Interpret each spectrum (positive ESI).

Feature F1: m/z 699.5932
(105.000 999) C3H5O2S+,
(71.085 370) C5H11+,
(57.070 349) C4H9+,
(85.101 276) C6H13+,
(73.028 162) C3H5O2+,
(143.016 101) C6H7O2S+,
(97.101 90) C7H13+,
(83.085 80) C6H11+,
(89.005 70) C3H5OS+,
(123.011 63) C3H7O3S+,
(69.070 62) C5H9+,
(77.005 59) C2H5OS+,
(55.018 56) C3H3O+,
(111.116 49) C8H15+,
(99.116 44) C7H15+,
(115.021 36)
-> Best ion formula, uncertain: C42H83O5S+. Eluted at 12.5 min.

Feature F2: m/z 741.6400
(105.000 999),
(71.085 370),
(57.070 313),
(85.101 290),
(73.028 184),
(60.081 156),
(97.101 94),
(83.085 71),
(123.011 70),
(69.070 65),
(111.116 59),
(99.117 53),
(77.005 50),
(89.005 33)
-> Fragments with one fitting formula: 111.116 C8H15+, 99.117 C7H15+, 97.101 C7H13+, 85.101 C6H13+, 83.085 C6H11+, 73.028 C3H5O2+, 71.085 C5H11+, 69.070 C5H9+, 60.081 C3H10N+, 57.070 C4H9+. No confident formula. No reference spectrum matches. Eluted at 12.8 min.

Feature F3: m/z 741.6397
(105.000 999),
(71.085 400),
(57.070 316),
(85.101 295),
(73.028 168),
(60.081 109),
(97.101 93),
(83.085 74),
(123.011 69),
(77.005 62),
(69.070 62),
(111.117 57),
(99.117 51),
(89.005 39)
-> Fragments with one fitting formula: 111.117 C8H15+, 99.117 C7H15+, 97.101 C7H13+, 85.101 C6H13+, 83.085 C6H11+, 73.028 C3H5O2+, 71.085 C5H11+, 69.070 C5H9+, 60.081 C3H10N+, 57.070 C4H9+. No confident formula. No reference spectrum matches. Eluted at 12.5 min.

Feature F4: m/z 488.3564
(89.059 999),
(133.085 629),
(121.064 446) C8H9O+,
(57.070 406) C4H9+,
(165.090 395) C10H13O2+,
(277.215 300),
(233.189 235) C16H25O+,
(177.112 119),
(147.080 111) C10H11O+,
(209.117 108) C12H17O3+,
(278.218 105),
(359.205 70) C18H31O7+ (loss of C8H19N),
(87.044 70) C4H7O2+,
(234.193 66),
(134.089 64),
(90.063 64),
(166.094 61),
(122.068 56)
-> [M+NH4]+ of C26H46O7; a weak lead is CC(C)(C)CC(C)(C)c1ccc(OCCOCCOCCOCCOCCOCCO)cc1 or something close to it. Class: Benzene and substituted derivatives. Eluted at 12.5 min.
Candidates for C26H46O7 [M+NH4]+, with the chance of each: 41% CC(C)(C)CC(C)(C)c1ccc(OCCOCCOCCOCCOCCOCCO)cc1; 59% none of these

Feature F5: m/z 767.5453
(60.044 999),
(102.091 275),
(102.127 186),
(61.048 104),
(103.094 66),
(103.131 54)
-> Fragments with one fitting formula: 102.127 C6H16N+, 102.091 C5H12NO+, 60.044 C2H6NO+. No confident formula. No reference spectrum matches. Eluted at 12.3 min.

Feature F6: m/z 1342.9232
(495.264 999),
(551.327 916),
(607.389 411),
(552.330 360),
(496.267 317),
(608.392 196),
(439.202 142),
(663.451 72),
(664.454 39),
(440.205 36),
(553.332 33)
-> Best ion formula, uncertain: C84H130NO8P2+. Another ion of the same compound would help confirm this. Some main peaks are unassigned, so the spectrum may be mixed. Eluted at 12.3 min.

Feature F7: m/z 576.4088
(89.059 999) C4H9O2+,
(133.085 586) C6H13O3+,
(57.070 398) C4H9+,
(277.215 388) C18H29O2+,
(233.189 274) C16H25O+,
(121.064 233) C8H9O+,
(165.090 219) C10H13O2+,
(87.044 118) C4H7O2+,
(177.112 110) C8H17O4+,
(147.080 102) C10H11O+,
(209.116 63) C12H17O3+,
(60.081 40),
(278.218 37),
(131.070 36)
-> [M+NH4]+ of C30H54O9; a weak lead is Anapoe-X-114, CC(C)(C)CC(C)(C)c1ccc(OCCOCCOCCOCCOCCOCCOCCOCCO)cc1 or something close to it. Eluted at 12.8 min.
Candidates for C30H54O9 [M+NH4]+, with the chance of each: 38% Anapoe-X-114, CC(C)(C)CC(C)(C)c1ccc(OCCOCCOCCOCCOCCOCCOCCOCCO)cc1; 11% CCCCCCCCc1ccc(OCCOCCOCCOCCOCCOCCOCCOCCO)cc1; 51% none of these

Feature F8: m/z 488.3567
(89.059 999),
(133.085 574),
(121.064 408) C8H9O+,
(57.070 384) C4H9+,
(165.090 382) C10H13O2+,
(277.215 272),
(233.189 231) C16H25O+,
(177.112 120),
(209.117 114) C12H17O3+,
(147.080 101) C10H11O+,
(278.219 99),
(166.094 74),
(87.044 66) C4H7O2+,
(134.089 62),
(359.205 60) C18H31O7+ (loss of C8H19N),
(234.193 55),
(122.068 54),
(60.081 53)
-> [M+NH4]+ of C26H46O7; a weak lead is CC(C)(C)CC(C)(C)c1ccc(OCCOCCOCCOCCOCCOCCO)cc1 or something close to it. Class: Benzene and substituted derivatives. Eluted at 12.8 min.
Candidates for C26H46O7 [M+NH4]+, with the chance of each: 42% CC(C)(C)CC(C)(C)c1ccc(OCCOCCOCCOCCOCCOCCO)cc1; 58% none of these

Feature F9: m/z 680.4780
(495.264 999) C30H40O4P+ (loss of C12H27N),
(496.269 511),
(551.327 479) C34H48O4P+ (loss of C8H19N),
(552.330 293),
(439.204 246),
(104.070 60),
(440.207 58),
(209.013 49),
(291.197 47),
(215.077 46),
(57.070 45) C4H9+,
(306.039 44),
(61.942 40),
(107.123 38)
-> [M+NH4]+ of C42H63O4P; a weak lead is Tris(2,4-di-tert-butylphenyl)phosphate, CC(C)(C)c1ccc(OP(=O)(Oc2ccc(C(C)(C)C)cc2C(C)(C)C)Oc2ccc(C(C)(C)C)cc2C(C)(C)C)c(C(C)(C)C)c1 or something close to it. Eluted at 12.3 min.
Candidates for C42H63O4P [M+NH4]+, with the chance of each: 43% Tris(2,4-di-tert-butylphenyl)phosphate, CC(C)(C)c1ccc(OP(=O)(Oc2ccc(C(C)(C)C)cc2C(C)(C)C)Oc2ccc(C(C)(C)C)cc2C(C)(C)C)c(C(C)(C)C)c1; 5% tris(3,5-ditert-butylphenyl) phosphate, CC(C)(C)c1cc(OP(=O)(Oc2cc(C(C)(C)C)cc(C(C)(C)C)c2)Oc2cc(C(C)(C)C)cc(C(C)(C)C)c2)cc(C(C)(C)C)c1; 52% none of these

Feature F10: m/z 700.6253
(105.000 999) C3H5O2S+,
(143.016 384) C6H7O2S+,
(71.085 382) C5H11+,
(57.070 353) C4H9+,
(85.101 290) C6H13+,
(73.028 182) C3H5O2+,
(55.018 176) C3H3O+,
(89.005 170) C3H5OS+,
(115.021 109) C5H7OS+,
(97.101 91) C7H13+,
(83.085 75) C6H11+,
(77.005 58) C2H5OS+,
(69.070 56) C5H9+,
(123.011 55) C3H7O3S+,
(106.004 53),
(111.117 52) C8H15+,
(99.116 38),
(86.104 30)
-> Best ion formula, uncertain: C42H86NO4S+. Eluted at 12.6 min.
Candidates for C42H82O4S [M+NH4]+, with the chance of each: 22% octadecyl 3-(3-octadecoxy-3-oxopropyl)sulfanylpropanoate, CCCCCCCCCCCCCCCCCCOC(=O)CCSCCC(=O)OCCCCCCCCCCCCCCCCCC; 7% CC(C)CCCCCCCCCCCCCCCOC(=O)CCSCCC(=O)OCCCCCCCCCCCCCCCC(C)C; 5% CCCCCCCCC(CCCCCCCC)COC(=O)CCSCCC(=O)OCC(CCCCCCCC)CCCCCCCC; 3% CCCCCCCCCCC(CCCCCCCC)COC(=O)CCSCCC(=O)OCC(CCCCCC)CCCCCCCC; 63% none of these

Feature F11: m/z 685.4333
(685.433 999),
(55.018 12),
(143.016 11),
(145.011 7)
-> Best ion formula, uncertain: C42H63NaO4P+. Another ion of the same compound would help confirm this. Eluted at 12.3 min.

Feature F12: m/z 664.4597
(89.059 999) C4H9O2+,
(133.085 547) C6H13O3+,
(496.267 500),
(57.070 420) C4H9+,
(277.215 294) C18H29O2+,
(233.189 266) C16H25O+,
(495.264 178),
(440.205 177),
(87.044 170) C4H7O2+,
(121.064 154) C8H9O+,
(497.270 130),
(165.090 129) C10H13O2+,
(147.080 116) C10H11O+,
(177.111 105) C8H17O4+,
(552.329 101),
(439.202 99),
(278.219 73),
(234.192 54)
-> [M+NH4]+ of C34H62O11; best candidate, uncertain: Oxtoxynol-10, CC(C)(C)CC(C)(C)c1ccc(OCCOCCOCCOCCOCCOCCOCCOCCOCCOCCO)cc1. Eluted at 12.5 min.
Candidates for C34H62O11 [M+NH4]+, with the chance of each: 54% Oxtoxynol-10, CC(C)(C)CC(C)(C)c1ccc(OCCOCCOCCOCCOCCOCCOCCOCCOCCOCCO)cc1; 3% CCCCCCCCc1ccccc1OCCOCCOCCOCCOCCOCCOCCOCCOCCOCCO; 3% CCCCCC(C)(C)c1ccc(OCCOCCOCCOCCOCCOCCOCCOCCOCCOCCO)cc1; 40% none of these

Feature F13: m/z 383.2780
(327.077 999),
(57.070 335) C4H9+,
(121.064 330) C8H9O+,
(89.059 287),
(165.090 184) C10H13O2+,
(133.086 101),
(328.080 95),
(271.153 44) C14H23O5+ (loss of C8H16),
(233.189 39),
(147.080 38),
(209.116 32)
-> The ion is C22H39O5+. Class: Benzene and substituted derivatives. Eluted at 12.4 min.

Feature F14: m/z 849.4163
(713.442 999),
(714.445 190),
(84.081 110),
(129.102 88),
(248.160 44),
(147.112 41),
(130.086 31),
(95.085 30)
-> Fragments with one fitting formula: 129.102 C6H13N2O+, 84.081 C5H10N+. No confident formula. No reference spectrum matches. Eluted at 12.6 min.

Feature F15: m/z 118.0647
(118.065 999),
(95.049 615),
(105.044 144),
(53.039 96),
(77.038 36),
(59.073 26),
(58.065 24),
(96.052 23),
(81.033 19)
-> Best ion formula, uncertain: C8H8N+. Eluted at 12.4 min.

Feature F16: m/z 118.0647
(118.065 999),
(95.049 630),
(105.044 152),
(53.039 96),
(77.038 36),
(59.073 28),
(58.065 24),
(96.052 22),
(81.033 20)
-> Best ion formula, uncertain: C8H8N+. Eluted at 12.8 min.

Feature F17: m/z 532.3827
(89.059 999),
(133.085 628),
(57.070 383) C4H9+,
(277.215 375) C18H29O2+,
(233.189 319) C16H25O+,
(121.064 304) C8H9O+,
(165.090 295) C10H13O2+,
(71.972 131),
(177.112 124),
(147.080 100) C10H11O+,
(209.117 99) C12H17O3+,
(87.044 89) C4H7O2+,
(60.081 56),
(278.220 32)
-> [M+NH4]+ of C28H50O8, probably CC(C)(C)CC(C)(C)c1ccc(OCCOCCOCCOCCOCCOCCOCCO)cc1. Class: Benzene and substituted derivatives. Eluted at 12.5 min.
Candidates for C28H50O8 [M+NH4]+, with the chance of each: 78% CC(C)(C)CC(C)(C)c1ccc(OCCOCCOCCOCCOCCOCCOCCO)cc1; 22% none of these

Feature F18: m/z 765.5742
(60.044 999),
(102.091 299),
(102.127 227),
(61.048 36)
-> Fragments with one fitting formula: 102.127 C6H16N+, 102.091 C5H12NO+, 60.044 C2H6NO+. No confident formula. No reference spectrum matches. Eluted at 12.3 min.

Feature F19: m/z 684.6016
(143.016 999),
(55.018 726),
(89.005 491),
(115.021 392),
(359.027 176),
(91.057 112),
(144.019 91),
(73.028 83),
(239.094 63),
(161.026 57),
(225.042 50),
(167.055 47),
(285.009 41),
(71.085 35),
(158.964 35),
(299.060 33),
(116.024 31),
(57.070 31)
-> Fragments with one fitting formula: 73.028 C3H5O2+, 55.018 C3H3O+. No confident formula. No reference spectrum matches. Eluted at 12.8 min.

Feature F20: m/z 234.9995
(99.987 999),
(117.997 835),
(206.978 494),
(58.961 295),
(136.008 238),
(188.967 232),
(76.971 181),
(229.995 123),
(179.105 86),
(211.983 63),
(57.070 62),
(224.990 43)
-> Reads as inorganic or metal-containing ion. Eluted at 12.7 min.

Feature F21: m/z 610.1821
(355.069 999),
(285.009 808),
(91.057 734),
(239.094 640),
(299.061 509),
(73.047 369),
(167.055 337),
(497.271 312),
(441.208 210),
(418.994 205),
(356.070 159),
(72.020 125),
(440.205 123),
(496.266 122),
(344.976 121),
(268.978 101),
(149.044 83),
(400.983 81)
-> Reads as siloxane background ion. Eluted at 12.3 min.

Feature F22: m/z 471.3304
(89.059 999),
(121.064 592) C8H9O+,
(57.070 525) C4H9+,
(133.085 459),
(165.090 338) C10H13O2+,
(233.189 315) C16H25O+,
(277.215 204) C18H29O2+ (loss of C8H18O5),
(147.080 149) C10H11O+,
(209.117 86) C12H17O3+,
(87.044 71) C4H7O2+,
(177.112 53),
(149.095 42) C10H13O+,
(93.070 31)
-> [M+H]+ of C26H46O7; best candidate, uncertain: CC(C)(C)CC(C)(C)c1ccc(OCCOCCOCCOCCOCCOCCO)cc1. Class: Benzene and substituted derivatives. Eluted at 12.5 min.
Candidates for C26H46O7 [M+H]+, with the chance of each: 56% CC(C)(C)CC(C)(C)c1ccc(OCCOCCOCCOCCOCCOCCO)cc1; 44% none of these

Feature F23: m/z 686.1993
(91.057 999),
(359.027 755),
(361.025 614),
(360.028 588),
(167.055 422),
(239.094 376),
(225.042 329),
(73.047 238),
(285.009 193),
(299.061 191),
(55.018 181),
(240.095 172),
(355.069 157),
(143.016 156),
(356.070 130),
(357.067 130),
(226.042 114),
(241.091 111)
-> Fragments with one fitting formula: 55.018 C3H3O+. No confident formula. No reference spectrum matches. Eluted at 12.7 min.

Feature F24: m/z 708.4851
(89.059 999) C4H9O2+,
(133.085 564) C6H13O3+,
(57.070 413) C4H9+,
(277.215 317) C18H29O2+,
(233.189 302) C16H25O+,
(87.044 186) C4H7O2+,
(121.064 156) C8H9O+,
(495.265 129),
(165.090 122) C10H13O2+,
(147.080 98) C10H11O+,
(177.112 94) C8H17O4+,
(551.328 68),
(72.089 67),
(131.069 44) C6H11O3+,
(149.096 42) C10H13O+,
(72.085 37),
(60.081 34),
(278.218 32)
-> [M+NH4]+ of C36H66O12, probably Octoxynol-11, CC(C)(C)CC(C)(C)c1ccc(OCCOCCOCCOCCOCCOCCOCCOCCOCCOCCOCCO)cc1. Class: Benzene and substituted derivatives. Eluted at 12.4 min.
Candidates for C36H66O12 [M+NH4]+, with the chance of each: 75% Octoxynol-11, CC(C)(C)CC(C)(C)c1ccc(OCCOCCOCCOCCOCCOCCOCCOCCOCCOCCOCCO)cc1; 3% CCCCCCCCc1ccc(OCCOCCOCCOCCOCCOCCOCCOCCOCCOCCOCCO)cc1; 22% none of these

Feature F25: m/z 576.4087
(89.059 999) C4H9O2+,
(133.085 626) C6H13O3+,
(57.070 401) C4H9+,
(277.215 309) C18H29O2+,
(233.189 263) C16H25O+,
(121.064 248) C8H9O+,
(165.090 200) C10H13O2+,
(87.044 121) C4H7O2+,
(278.219 109),
(177.112 103) C8H17O4+,
(147.080 97) C10H11O+,
(234.192 70),
(134.089 65),
(90.063 59),
(209.117 57) C12H17O3+,
(166.094 35),
(149.095 33)
-> [M+NH4]+ of C30H54O9, probably Anapoe-X-114, CC(C)(C)CC(C)(C)c1ccc(OCCOCCOCCOCCOCCOCCOCCOCCO)cc1. Class: Benzene and substituted derivatives. Eluted at 12.3 min.
Candidates for C30H54O9 [M+NH4]+, with the chance of each: 72% Anapoe-X-114, CC(C)(C)CC(C)(C)c1ccc(OCCOCCOCCOCCOCCOCCOCCOCCO)cc1; 28% none of these

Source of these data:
Source: Staphylococcus aureus
Instrument: Q Exactive Plus
Study design: Staphylococcus aureus lipoprotein Lpl1 from strain SA113 was digested with trypsin and the resulting lipopeptides analysed by LC-MS/MS to determine their lipid moiety structures (diacyl and triacyl).
Extract: trypsin digest in MeOH/H2O 1:1
Material: purified lipoprotein Lpl1 tryptic digest
Strain: SA113
Project: Staphylococcus aureus lipopeptides
Accession: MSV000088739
